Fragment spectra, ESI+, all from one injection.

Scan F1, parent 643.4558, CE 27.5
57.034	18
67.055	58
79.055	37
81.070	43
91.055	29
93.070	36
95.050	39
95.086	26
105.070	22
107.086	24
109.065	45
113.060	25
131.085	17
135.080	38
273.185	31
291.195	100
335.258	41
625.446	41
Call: Best ion formula, uncertain: C39H63O7+.
Peak formulas, by exact mass: 625.446 = C39H61O6+ loss of H2O | 335.258 = C21H35O3+ | 291.195 = C18H27O3+ | 273.185 = C18H25O2+ | 135.080 = C9H11O+ | 131.085 = C10H11+ | 113.060 = C6H9O2+ | 109.065 = C7H9O+ | 107.086 = C8H11+ | 105.070 = C8H9+ | 95.086 = C7H11+ | 95.050 = C6H7O+ | 93.070 = C7H9+ | 91.055 = C7H7+ | 81.070 = C6H9+ | 79.055 = C6H7+ | 67.055 = C5H7+ | 57.034 = C3H5O+

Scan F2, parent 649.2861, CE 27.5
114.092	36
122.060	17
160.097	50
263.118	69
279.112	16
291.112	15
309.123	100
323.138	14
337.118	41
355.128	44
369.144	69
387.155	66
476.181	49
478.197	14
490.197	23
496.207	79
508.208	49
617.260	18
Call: Mass differences fit CH4O to 617.260. Fragments with one fitting formula: 160.097 C7H14NO3+, 122.060 C7H8NO+, 114.092 C6H12NO+. Formula candidates: C34H41N4O9+ (94% of fragment height).

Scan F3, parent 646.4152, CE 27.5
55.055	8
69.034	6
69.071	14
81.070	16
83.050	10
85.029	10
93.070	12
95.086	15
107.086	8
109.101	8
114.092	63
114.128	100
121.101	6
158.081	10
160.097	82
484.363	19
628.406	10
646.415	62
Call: Best ion formula, uncertain: C33H60NO11+.
Peak formulas, by exact mass: 646.415 = precursor | 628.406 = C33H58NO10+ loss of H2O | 484.363 = C27H50NO6+ | 160.097 = C7H14NO3+ | 158.081 = C7H12NO3+ | 121.101 = C9H13+ | 114.128 = C7H16N+ | 114.092 = C6H12NO+ | 109.101 = C8H13+ | 107.086 = C8H11+ | 95.086 = C7H11+ | 93.070 = C7H9+ | 85.029 = C4H5O2+ | 83.050 = C5H7O+ | 81.070 = C6H9+ | 69.071 = C5H9+ | 69.034 = C4H5O+ | 55.055 = C4H7+

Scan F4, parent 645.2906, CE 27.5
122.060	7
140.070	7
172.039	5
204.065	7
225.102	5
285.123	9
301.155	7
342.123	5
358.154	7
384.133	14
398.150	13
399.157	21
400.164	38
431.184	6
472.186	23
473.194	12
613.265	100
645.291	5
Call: Mass differences fit CH4O to 613.265. Fragments with one fitting formula: 140.070 C7H10NO2+, 122.060 C7H8NO+.

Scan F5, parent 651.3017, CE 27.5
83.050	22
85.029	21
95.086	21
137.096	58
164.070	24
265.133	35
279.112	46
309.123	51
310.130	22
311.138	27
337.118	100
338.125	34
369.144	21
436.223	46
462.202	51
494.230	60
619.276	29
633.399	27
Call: Mass differences fit CH4O to 619.276. Fragments with one fitting formula: 137.096 C9H13O+, 95.086 C7H11+, 85.029 C4H5O2+, 83.050 C5H7O+.

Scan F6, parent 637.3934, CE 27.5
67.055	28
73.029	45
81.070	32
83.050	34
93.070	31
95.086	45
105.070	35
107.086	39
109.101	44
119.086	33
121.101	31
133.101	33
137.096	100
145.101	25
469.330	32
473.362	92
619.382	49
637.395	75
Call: Likely formula C35H56O10 ([M+H]+, ion C35H57O10+).
Structure candidates for C35H56O10 [M+H]+, most likely first: CC1C(O)C2OC3(OC2C(C)(C)O)C1C1(C)CCC24CC25CCC(OC2OCC(O)C(O)C2O)C(C)(C)C5CCC4C1(C)C3O 0.05 | Cimiside A, CC1CC2OC3(OC2C(C)(C)O)C(O)C2(C)C4CCC5C(C)(C)C(OC6OCC(O)C(O)C6O)CCC56CC46CC(O)C2(C)C13 0.04 | CC12CCC(C(C)(C)O)(OCC34CCC56CC57CCC(OC5OCC(O)C(O)C5O)C(C)(C)C7CCC6C3(C)C(O)C(O)C14)O2 0.03 | other 0.88
Peak formulas, by exact mass: 637.395 = precursor | 473.362 = C30H49O4+ | 469.330 = C30H45O4+ | 145.101 = C11H13+ | 137.096 = C9H13O+ | 133.101 = C10H13+ | 121.101 = C9H13+ | 119.086 = C9H11+ | 109.101 = C8H13+ | 107.086 = C8H11+ | 105.070 = C8H9+ | 95.086 = C7H11+ | 93.070 = C7H9+ | 83.050 = C5H7O+ | 81.070 = C6H9+ | 73.029 = C3H5O2+ | 67.055 = C5H7+

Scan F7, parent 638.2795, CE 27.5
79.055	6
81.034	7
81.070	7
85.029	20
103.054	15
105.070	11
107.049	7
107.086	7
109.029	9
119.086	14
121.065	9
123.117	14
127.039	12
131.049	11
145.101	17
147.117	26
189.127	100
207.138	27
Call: Best ion formula, uncertain: C31H44NO13+.
Peak formulas, by exact mass: 207.138 = C13H19O2+ | 189.127 = C13H17O+ | 147.117 = C11H15+ | 145.101 = C11H13+ | 131.049 = C9H7O+ | 127.039 = C6H7O3+ | 123.117 = C9H15+ | 121.065 = C8H9O+ | 119.086 = C9H11+ | 109.029 = C6H5O2+ | 107.086 = C8H11+ | 107.049 = C7H7O+ | 105.070 = C8H9+ | 103.054 = C8H7+ | 85.029 = C4H5O2+ | 81.070 = C6H9+ | 81.034 = C5H5O+ | 79.055 = C6H7+

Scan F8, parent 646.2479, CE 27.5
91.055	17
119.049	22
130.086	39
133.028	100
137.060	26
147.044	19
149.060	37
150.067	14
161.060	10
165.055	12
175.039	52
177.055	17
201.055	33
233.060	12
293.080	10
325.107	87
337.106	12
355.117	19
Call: Fragments with one fitting formula: 130.086 C6H12NO2+, 91.055 C7H7+. Possible markers: 91.055 (benzyl or tropylium). Formula candidates: C32H40NO13+ (94% of fragment height).

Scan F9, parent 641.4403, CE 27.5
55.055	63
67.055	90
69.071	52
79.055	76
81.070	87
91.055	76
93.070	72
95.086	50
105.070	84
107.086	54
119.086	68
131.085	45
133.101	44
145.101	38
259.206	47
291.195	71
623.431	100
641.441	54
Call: Mass differences fit H2O to 623.431. Fragments with one fitting formula: 145.101 C11H13+, 133.101 C10H13+, 131.085 C10H11+, 119.086 C9H11+, 107.086 C8H11+, 105.070 C8H9+, 95.086 C7H11+, 93.070 C7H9+, 91.055 C7H7+, 81.070 C6H9+, 79.055 C6H7+. Possible markers: 91.055 (benzyl or tropylium).

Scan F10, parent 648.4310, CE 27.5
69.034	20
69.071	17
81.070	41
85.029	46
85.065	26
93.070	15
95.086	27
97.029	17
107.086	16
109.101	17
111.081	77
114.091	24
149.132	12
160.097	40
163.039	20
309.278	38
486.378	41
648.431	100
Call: Mass differences fit C6H10O5 to 486.378. Formula candidates: C33H62NO11+ (82% of fragment height). Under C33H62NO11+: assigned ions: 486.378 C27H52NO6+, 163.039 C9H7O3+, 160.097 C7H14NO3+, 149.132 C11H17+, 111.081 C7H11O+, 109.101 C8H13+, 107.086 C8H11+, 97.029 C5H5O2+, 95.086 C7H11+, 93.070 C7H9+, 85.065 C5H9O+, 85.029 C4H5O2+, 81.070 C6H9+, 69.071 C5H9+, 69.034 C4H5O+.

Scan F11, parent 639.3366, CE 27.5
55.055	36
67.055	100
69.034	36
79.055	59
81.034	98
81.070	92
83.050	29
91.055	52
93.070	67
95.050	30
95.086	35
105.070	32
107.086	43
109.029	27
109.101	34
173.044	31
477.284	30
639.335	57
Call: Fragments with one fitting formula: 109.101 C8H13+, 109.029 C6H5O2+, 107.086 C8H11+, 105.070 C8H9+, 95.086 C7H11+, 95.050 C6H7O+, 93.070 C7H9+, 91.055 C7H7+, 83.050 C5H7O+, 81.070 C6H9+, 81.034 C5H5O+, 79.055 C6H7+. Possible markers: 91.055 (benzyl or tropylium).

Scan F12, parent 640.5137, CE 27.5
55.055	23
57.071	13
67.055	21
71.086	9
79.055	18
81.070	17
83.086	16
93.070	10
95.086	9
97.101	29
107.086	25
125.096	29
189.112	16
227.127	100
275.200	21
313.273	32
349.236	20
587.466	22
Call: Best ion formula, uncertain: C37H70NO7+.
Peak formulas, by exact mass: 313.273 = C19H37O3+ | 275.200 = C18H27O2+ | 227.127 = C12H19O4+ | 189.112 = C9H17O4+ | 125.096 = C8H13O+ | 107.086 = C8H11+ | 97.101 = C7H13+ | 95.086 = C7H11+ | 93.070 = C7H9+ | 83.086 = C6H11+ | 81.070 = C6H9+ | 79.055 = C6H7+ | 71.086 = C5H11+ | 67.055 = C5H7+ | 57.071 = C4H9+ | 55.055 = C4H7+

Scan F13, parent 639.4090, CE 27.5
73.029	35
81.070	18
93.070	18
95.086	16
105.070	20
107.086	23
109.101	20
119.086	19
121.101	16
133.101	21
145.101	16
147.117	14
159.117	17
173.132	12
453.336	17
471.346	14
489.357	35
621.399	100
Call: Likely formula C35H58O10 ([M+H]+, ion C35H59O10+).
Peak formulas, by exact mass: 621.399 = C35H57O9+ loss of H2O | 489.357 = C30H49O5+ | 173.132 = C13H17+ | 159.117 = C12H15+ | 147.117 = C11H15+ | 145.101 = C11H13+ | 133.101 = C10H13+ | 121.101 = C9H13+ | 119.086 = C9H11+ | 109.101 = C8H13+ | 107.086 = C8H11+ | 105.070 = C8H9+ | 95.086 = C7H11+ | 93.070 = C7H9+ | 81.070 = C6H9+ | 73.029 = C3H5O2+

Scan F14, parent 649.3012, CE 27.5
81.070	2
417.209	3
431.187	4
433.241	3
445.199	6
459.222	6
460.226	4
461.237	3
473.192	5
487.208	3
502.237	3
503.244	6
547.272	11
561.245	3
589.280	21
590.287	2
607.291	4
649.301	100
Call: Mass differences fit C6H10O4 to 503.244. Fragments with one fitting formula: 81.070 C6H9+.

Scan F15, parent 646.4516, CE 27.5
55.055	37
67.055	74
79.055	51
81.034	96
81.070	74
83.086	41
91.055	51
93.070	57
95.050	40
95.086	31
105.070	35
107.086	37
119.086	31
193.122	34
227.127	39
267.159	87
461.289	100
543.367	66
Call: Best ion formula, uncertain: C34H64NO10+.
Peak formulas, by exact mass: 543.367 = C33H51O6+ | 267.159 = C15H23O4+ | 227.127 = C12H19O4+ | 193.122 = C12H17O2+ | 119.086 = C9H11+ | 107.086 = C8H11+ | 105.070 = C8H9+ | 95.086 = C7H11+ | 95.050 = C6H7O+ | 93.070 = C7H9+ | 91.055 = C7H7+ | 83.086 = C6H11+ | 81.070 = C6H9+ | 81.034 = C5H5O+ | 79.055 = C6H7+ | 67.055 = C5H7+ | 55.055 = C4H7+

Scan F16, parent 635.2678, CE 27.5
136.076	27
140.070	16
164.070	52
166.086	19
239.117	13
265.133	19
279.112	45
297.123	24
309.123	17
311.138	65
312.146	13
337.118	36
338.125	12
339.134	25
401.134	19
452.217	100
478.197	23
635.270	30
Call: Fragments with one fitting formula: 140.070 C7H10NO2+, 136.076 C8H10NO+. Possible markers: 136.076 (tyrosine immonium).

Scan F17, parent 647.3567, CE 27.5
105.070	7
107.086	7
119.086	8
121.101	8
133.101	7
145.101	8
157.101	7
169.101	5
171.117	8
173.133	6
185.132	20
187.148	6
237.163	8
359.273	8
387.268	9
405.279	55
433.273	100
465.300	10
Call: Best ion formula, uncertain: C39H51O8+.
Peak formulas, by exact mass: 465.300 = C30H41O4+ | 433.273 = C29H37O3+ | 405.279 = C28H37O2+ | 387.268 = C28H35O+ | 359.273 = C27H35+ | 237.163 = C18H21+ | 187.148 = C14H19+ | 185.132 = C14H17+ | 173.133 = C13H17+ | 171.117 = C13H15+ | 169.101 = C13H13+ | 157.101 = C12H13+ | 145.101 = C11H13+ | 133.101 = C10H13+ | 121.101 = C9H13+ | 119.086 = C9H11+ | 107.086 = C8H11+ | 105.070 = C8H9+

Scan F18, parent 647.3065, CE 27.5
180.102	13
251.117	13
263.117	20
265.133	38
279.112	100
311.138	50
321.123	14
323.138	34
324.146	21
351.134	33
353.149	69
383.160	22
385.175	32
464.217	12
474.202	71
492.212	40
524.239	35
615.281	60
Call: Best ion formula, uncertain: C35H43N4O8+. Likely class: Tetrapyrroles and derivatives.
Peak formulas, by exact mass: 615.281 = C34H39N4O7+ loss of CH4O | 524.239 = C28H34N3O7+ | 492.212 = C27H30N3O6+ | 474.202 = C27H28N3O5+ | 464.217 = C26H30N3O5+ | 383.160 = C21H23N2O5+ | 353.149 = C20H21N2O4+ | 351.134 = C20H19N2O4+ | 324.146 = C19H20N2O3+• | 321.123 = C19H17N2O3+ | 311.138 = C18H19N2O3+ | 279.112 = C17H15N2O2+ | 265.133 = C17H17N2O+ | 263.117 = C17H15N2O+ | 180.102 = C10H14NO2+

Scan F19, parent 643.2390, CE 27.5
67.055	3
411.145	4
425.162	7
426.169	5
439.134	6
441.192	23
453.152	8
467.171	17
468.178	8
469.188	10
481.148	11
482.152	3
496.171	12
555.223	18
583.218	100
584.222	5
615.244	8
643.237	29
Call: Likely formula C34H34N4O9 ([M+H]+, ion C34H35N4O9+).
Peak formulas, by exact mass: 643.237 = precursor | 615.244 = C33H35N4O8+ loss of CO | 583.218 = C32H31N4O7+ loss of C2H4O2 | 555.223 = C31H31N4O6+ loss of C3H4O3 | 496.171 = C25H26N3O8+ | 481.148 = C24H23N3O8+• | 468.178 = C24H26N3O7+ | 439.134 = C31H19O3+ | 425.162 = C25H21N4O3+

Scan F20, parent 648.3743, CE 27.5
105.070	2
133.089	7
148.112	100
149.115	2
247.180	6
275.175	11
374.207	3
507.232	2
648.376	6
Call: Best ion formula, uncertain: C36H50N5O6+.
Peak formulas, by exact mass: 648.376 = precursor | 275.175 = C16H23N2O2+ | 247.180 = C15H23N2O+ | 148.112 = C10H14N+

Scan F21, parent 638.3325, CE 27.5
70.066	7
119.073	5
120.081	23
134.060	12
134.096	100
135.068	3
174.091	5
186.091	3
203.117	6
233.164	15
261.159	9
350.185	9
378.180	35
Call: Likely formula C37H43N5O5 ([M+H]+, ion C37H44N5O5+). Likely class: Carboxylic acids and derivatives.
Peak formulas, by exact mass: 261.159 = C15H21N2O2+ | 233.164 = C14H21N2O+ | 203.117 = C12H15N2O+ | 174.091 = C11H12NO+ | 134.096 = C9H12N+ | 134.060 = C8H8NO+ | 120.081 = C8H10N+ | 70.066 = C4H8N+

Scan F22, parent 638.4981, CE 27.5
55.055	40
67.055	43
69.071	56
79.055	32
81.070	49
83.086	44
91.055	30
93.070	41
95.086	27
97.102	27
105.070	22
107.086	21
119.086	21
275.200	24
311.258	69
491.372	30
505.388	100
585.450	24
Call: Best ion formula, uncertain: C37H68NO7+.
Peak formulas, by exact mass: 505.388 = C31H53O5+ | 491.372 = C30H51O5+ | 311.258 = C19H35O3+ | 275.200 = C18H27O2+ | 119.086 = C9H11+ | 107.086 = C8H11+ | 105.070 = C8H9+ | 97.102 = C7H13+ | 95.086 = C7H11+ | 93.070 = C7H9+ | 91.055 = C7H7+ | 83.086 = C6H11+ | 81.070 = C6H9+ | 79.055 = C6H7+ | 69.071 = C5H9+ | 67.055 = C5H7+ | 55.055 = C4H7+

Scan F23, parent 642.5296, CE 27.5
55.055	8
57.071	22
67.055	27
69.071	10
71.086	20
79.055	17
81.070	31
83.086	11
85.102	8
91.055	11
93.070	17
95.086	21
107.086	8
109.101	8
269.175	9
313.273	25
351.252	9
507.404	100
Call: Formula candidates: C37H72NO7+ (58% of fragment height). Under C37H72NO7+: main product ions: 313.273 C19H37O3+, 269.175 C15H25O4+, 109.101 C8H13+, 107.086 C8H11+, 95.086 C7H11+, 93.070 C7H9+, 91.055 C7H7+, 85.102 C6H13+, 83.086 C6H11+, 81.070 C6H9+, 79.055 C6H7+, 71.086 C5H11+, 69.071 C5H9+, 67.055 C5H7+, 57.071 C4H9+, 55.055 C4H7+.

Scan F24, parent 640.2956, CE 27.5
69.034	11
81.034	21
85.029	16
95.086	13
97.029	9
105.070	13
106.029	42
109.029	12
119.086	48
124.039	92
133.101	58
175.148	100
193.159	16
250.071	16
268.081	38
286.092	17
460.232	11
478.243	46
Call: Best ion formula, uncertain: C31H46NO13+.
Peak formulas, by exact mass: 478.243 = C25H36NO8+ | 460.232 = C25H34NO7+ | 286.092 = C12H16NO7+ | 268.081 = C12H14NO6+ | 250.071 = C12H12NO5+ | 193.159 = C13H21O+ | 175.148 = C13H19+ | 133.101 = C10H13+ | 124.039 = C6H6NO2+ | 119.086 = C9H11+ | 109.029 = C6H5O2+ | 106.029 = C6H4NO+ | 105.070 = C8H9+ | 97.029 = C5H5O2+ | 95.086 = C7H11+ | 85.029 = C4H5O2+ | 81.034 = C5H5O+ | 69.034 = C4H5O+

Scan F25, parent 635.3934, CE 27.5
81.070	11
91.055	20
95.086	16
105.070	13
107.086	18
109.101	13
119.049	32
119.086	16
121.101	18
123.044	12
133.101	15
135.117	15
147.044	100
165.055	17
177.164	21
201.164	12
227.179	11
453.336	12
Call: Tentatively 3-O-Coumaroylarjunolic acid, CC1(C)CCC2(C(=O)O)CCC3(C)C(=CCC4C5(C)CC(O)C(OC(=O)C=Cc6ccc(O)cc6)C(C)(CO)C5CCC43C)C2C1 or a related isomer (C39H54O7, [M+H]+).
Structure candidates for C39H54O7 [M+H]+, most likely first: 3-O-trans-p-coumaroyltormentic acid, CC1CCC2(C(=O)O)CCC3(C)C(=CCC4C5(C)CC(O)C(OC(=O)C=Cc6ccc(O)cc6)C(C)(C)C5CCC43C)C2C1(C)O 0.17 | 3-O-Coumaroylarjunolic acid, CC1(C)CCC2(C(=O)O)CCC3(C)C(=CCC4C5(C)CC(O)C(OC(=O)C=Cc6ccc(O)cc6)C(C)(CO)C5CCC43C)C2C1 0.04 | CC1(C)CCC2(C(=O)O)CCC3(C)C(=CCC4C5(C)CC(O)C(O)C(C)(COC(=O)C=Cc6ccc(O)cc6)C5CCC43C)C2C1 0.04 | 3-O-Coumaroylasiatic acid, CC1CCC2(C(=O)O)CCC3(C)C(=CCC4C5(C)CC(O)C(OC(=O)C=Cc6ccc(O)cc6)C(C)(CO)C5CCC43C)C2C1C 0.03 | other 0.72
Peak formulas, by exact mass: 453.336 = C30H45O3+ | 227.179 = C17H23+ | 201.164 = C15H21+ | 177.164 = C13H21+ | 165.055 = C9H9O3+ | 147.044 = C9H7O2+ | 135.117 = C10H15+ | 133.101 = C10H13+ | 123.044 = C7H7O2+ | 121.101 = C9H13+ | 119.086 = C9H11+ | 119.049 = C8H7O+ | 109.101 = C8H13+ | 107.086 = C8H11+ | 105.070 = C8H9+ | 95.086 = C7H11+ | 91.055 = C7H7+ | 81.070 = C6H9+

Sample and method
Source given for the study: Ziziphus jujuba
MS platform: Q Exactive
Data set: Reference metabolome of Ziziphus jujuba, several tissues, redundant spectra removed
